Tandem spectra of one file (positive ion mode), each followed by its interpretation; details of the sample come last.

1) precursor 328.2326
89.059 : 100 <C4H9O2+> | 133.086 : 98 <C6H13O3+ loss of C8H21NO4> | 177.112 : 19 <C8H17O4+ loss of C6H17NO3> | 183.927 : 5 |
194.121 : 5 | 282.783 : 5 | 283.175 : 18 <C12H27O7+ loss of C2H7N> | 309.797 : 5 |
314.044 : 5 | 320.758 : 6
Interpretation: [M+NH4]+ of C14H30O7; best candidate, uncertain: CCOCCOCCOCCOCCOCCOCCO. Likely class: Organooxygen compounds. Retention 3.5 min.
Ranked candidates for C14H30O7 [M+NH4]+: 60% CCOCCOCCOCCOCCOCCOCCO; 40% other

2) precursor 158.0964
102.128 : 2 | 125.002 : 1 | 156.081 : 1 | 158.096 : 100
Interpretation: Ion formula probably C11H12N+. This scan alone may not settle the call. Retention 3.7 min.

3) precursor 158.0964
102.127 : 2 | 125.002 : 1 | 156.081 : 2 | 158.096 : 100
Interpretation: Ion formula probably C11H12N+. This scan alone may not settle the call. Retention 3.8 min.

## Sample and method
Instrument: Q Exactive
Run details: run type: blank
Title: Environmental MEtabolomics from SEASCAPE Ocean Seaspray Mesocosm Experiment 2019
